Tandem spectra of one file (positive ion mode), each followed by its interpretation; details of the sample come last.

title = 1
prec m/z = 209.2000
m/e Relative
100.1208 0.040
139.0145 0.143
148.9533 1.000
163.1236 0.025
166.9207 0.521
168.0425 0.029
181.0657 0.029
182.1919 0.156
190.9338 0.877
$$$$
Reads as siloxane background ion. This scan alone may not settle the call. Eluted at 32.7 min.

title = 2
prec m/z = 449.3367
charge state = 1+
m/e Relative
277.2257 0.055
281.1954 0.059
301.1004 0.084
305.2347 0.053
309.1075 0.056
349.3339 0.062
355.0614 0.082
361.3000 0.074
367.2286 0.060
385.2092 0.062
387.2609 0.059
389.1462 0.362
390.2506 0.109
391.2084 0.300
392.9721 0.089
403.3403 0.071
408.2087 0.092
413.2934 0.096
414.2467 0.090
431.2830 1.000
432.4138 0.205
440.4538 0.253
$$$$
Best ion formula, uncertain: C26H45N2O4+. This scan alone may not settle the call. Some main peaks are unassigned, so the spectrum may be mixed. Eluted at 32.7 min.

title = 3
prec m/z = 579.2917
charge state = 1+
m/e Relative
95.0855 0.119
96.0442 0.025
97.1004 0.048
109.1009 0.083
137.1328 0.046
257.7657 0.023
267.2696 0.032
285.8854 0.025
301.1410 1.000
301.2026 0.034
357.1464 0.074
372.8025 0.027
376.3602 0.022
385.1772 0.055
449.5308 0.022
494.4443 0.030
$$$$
Best ion formula, uncertain: C32H44NaO8+. Eluted at 32.8 min.
Peak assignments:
385.1772: C24H26NaO3+
357.1464: C22H22NaO3+
301.1410: C16H22NaO4+
137.1328: C10H17+
109.1009: C8H13+
97.1004: C7H13+
95.0855: C7H11+

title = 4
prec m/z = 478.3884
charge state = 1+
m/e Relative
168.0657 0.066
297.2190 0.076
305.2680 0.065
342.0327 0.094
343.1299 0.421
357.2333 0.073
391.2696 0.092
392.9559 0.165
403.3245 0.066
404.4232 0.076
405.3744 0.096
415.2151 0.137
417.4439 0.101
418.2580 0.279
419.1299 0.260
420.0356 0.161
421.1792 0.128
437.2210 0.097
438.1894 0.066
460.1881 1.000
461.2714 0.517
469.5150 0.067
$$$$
Best ion formula, uncertain: C29H52NO4+. Some main peaks are unassigned, so the spectrum may be mixed. Eluted at 33.0 min.

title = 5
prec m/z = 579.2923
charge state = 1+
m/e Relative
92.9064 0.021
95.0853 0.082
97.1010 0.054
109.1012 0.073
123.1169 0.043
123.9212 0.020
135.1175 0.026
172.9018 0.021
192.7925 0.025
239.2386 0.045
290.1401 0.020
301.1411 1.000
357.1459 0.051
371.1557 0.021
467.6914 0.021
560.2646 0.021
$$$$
Best ion formula, uncertain: C32H44NaO8+. Eluted at 33.1 min.
Peak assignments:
357.1459: C22H22NaO3+
301.1411: C16H22NaO4+
123.1169: C9H15+
109.1012: C8H13+
97.1010: C7H13+
95.0853: C7H11+

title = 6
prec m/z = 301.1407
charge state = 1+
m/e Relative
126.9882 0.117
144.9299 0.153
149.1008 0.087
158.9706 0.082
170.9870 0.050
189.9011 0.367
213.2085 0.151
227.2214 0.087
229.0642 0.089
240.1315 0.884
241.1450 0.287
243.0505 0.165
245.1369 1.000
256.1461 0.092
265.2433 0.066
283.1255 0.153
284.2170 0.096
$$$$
Best ion formula, uncertain: C16H22NaO4+. This scan alone may not settle the call. Eluted at 33.2 min.

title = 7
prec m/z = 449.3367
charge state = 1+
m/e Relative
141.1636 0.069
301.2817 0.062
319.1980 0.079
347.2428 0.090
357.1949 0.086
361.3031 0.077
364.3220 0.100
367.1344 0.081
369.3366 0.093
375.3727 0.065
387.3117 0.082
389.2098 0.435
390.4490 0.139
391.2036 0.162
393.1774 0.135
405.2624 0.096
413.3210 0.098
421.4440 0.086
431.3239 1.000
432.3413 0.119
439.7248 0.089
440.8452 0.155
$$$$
Best ion formula, uncertain: C26H45N2O4+. Eluted at 33.3 min.

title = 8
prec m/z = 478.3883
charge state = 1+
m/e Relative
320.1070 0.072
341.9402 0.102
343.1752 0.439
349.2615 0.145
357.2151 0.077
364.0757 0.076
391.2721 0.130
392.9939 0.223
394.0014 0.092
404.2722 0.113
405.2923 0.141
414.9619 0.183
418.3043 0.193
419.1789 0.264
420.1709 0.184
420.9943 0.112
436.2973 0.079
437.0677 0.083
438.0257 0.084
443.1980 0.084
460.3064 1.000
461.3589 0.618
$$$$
Best ion formula, uncertain: C29H52NO4+. This scan alone may not settle the call. Some main peaks are unassigned, so the spectrum may be mixed. Eluted at 33.3 min.

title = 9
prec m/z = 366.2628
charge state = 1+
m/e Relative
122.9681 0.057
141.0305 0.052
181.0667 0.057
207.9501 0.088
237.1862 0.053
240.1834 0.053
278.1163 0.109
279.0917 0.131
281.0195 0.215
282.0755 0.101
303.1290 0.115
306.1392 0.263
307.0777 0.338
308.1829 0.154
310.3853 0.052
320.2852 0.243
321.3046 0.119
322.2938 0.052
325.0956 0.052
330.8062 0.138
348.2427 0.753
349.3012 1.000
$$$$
Best ion formula, uncertain: C21H36NO4+. Some main peaks are unassigned, so the spectrum may be mixed. Eluted at 33.4 min.

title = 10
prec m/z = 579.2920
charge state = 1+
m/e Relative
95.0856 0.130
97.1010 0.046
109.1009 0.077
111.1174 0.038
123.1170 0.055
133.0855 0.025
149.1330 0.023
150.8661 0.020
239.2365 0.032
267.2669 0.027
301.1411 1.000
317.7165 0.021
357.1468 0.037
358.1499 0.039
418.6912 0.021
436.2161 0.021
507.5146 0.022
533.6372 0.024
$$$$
Best ion formula, uncertain: C32H44NaO8+. Eluted at 33.5 min.
Peak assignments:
301.1411: C16H22NaO4+
123.1170: C9H15+
109.1009: C8H13+
97.1010: C7H13+
95.0856: C7H11+

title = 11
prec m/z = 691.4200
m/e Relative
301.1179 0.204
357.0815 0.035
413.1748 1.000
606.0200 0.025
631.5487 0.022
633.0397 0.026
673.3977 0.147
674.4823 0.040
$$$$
Best ion formula, uncertain: C40H60NaO8+. This scan alone may not settle the call. Some main peaks are unassigned, so the spectrum may be mixed. Eluted at 33.7 min.

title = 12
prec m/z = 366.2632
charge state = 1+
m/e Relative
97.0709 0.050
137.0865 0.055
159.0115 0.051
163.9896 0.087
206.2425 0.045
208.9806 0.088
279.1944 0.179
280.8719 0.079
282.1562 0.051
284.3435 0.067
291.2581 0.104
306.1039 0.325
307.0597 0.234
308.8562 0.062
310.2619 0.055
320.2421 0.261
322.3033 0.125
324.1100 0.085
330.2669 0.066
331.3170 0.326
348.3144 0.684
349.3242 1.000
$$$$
Best ion formula, uncertain: C21H36NO4+. Some main peaks are unassigned, so the spectrum may be mixed. Eluted at 33.7 min.

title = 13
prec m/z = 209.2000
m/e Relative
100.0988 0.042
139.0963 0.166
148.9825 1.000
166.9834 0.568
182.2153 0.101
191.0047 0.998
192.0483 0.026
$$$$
Reads as siloxane background ion. This scan alone may not settle the call. Eluted at 33.8 min.

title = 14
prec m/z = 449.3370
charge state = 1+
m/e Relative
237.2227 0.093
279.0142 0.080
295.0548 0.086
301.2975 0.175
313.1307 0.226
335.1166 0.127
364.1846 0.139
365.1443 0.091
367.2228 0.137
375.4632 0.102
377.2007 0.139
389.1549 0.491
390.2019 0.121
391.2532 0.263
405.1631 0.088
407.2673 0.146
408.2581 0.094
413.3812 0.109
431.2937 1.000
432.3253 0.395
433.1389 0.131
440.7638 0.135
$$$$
Best ion formula, uncertain: C26H45N2O4+. This scan alone may not settle the call. Some main peaks are unassigned, so the spectrum may be mixed. Eluted at 33.9 min.

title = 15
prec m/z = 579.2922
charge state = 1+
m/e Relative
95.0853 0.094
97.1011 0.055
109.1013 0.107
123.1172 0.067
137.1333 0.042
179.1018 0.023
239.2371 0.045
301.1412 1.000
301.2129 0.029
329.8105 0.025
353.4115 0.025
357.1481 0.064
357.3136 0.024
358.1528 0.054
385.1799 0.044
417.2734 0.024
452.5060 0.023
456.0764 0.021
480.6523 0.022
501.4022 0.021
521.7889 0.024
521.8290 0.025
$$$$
Best ion formula, uncertain: C32H44NaO8+. Eluted at 33.9 min.
Peak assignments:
301.1412: C16H22NaO4+
239.2371: C16H31O+
137.1333: C10H17+
123.1172: C9H15+
109.1013: C8H13+
97.1011: C7H13+
95.0853: C7H11+

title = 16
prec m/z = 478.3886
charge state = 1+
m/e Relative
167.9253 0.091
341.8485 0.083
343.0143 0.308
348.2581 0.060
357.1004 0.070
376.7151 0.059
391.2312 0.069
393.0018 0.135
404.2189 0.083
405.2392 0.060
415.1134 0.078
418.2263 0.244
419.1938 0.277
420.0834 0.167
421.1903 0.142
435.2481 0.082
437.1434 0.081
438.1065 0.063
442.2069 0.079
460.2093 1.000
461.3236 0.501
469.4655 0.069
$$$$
Best ion formula, uncertain: C29H52NO4+. Some main peaks are unassigned, so the spectrum may be mixed. Eluted at 33.9 min.

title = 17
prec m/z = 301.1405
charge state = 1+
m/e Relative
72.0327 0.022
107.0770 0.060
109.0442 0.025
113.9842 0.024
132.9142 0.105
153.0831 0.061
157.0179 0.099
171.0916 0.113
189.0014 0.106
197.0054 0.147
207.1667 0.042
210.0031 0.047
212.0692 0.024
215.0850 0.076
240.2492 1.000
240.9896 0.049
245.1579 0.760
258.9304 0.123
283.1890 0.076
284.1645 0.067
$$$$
Best ion formula, uncertain: C16H22NaO4+. This scan alone may not settle the call. Some main peaks are unassigned, so the spectrum may be mixed. Eluted at 33.9 min.

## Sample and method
Instrument: LTQ Velos ETD
This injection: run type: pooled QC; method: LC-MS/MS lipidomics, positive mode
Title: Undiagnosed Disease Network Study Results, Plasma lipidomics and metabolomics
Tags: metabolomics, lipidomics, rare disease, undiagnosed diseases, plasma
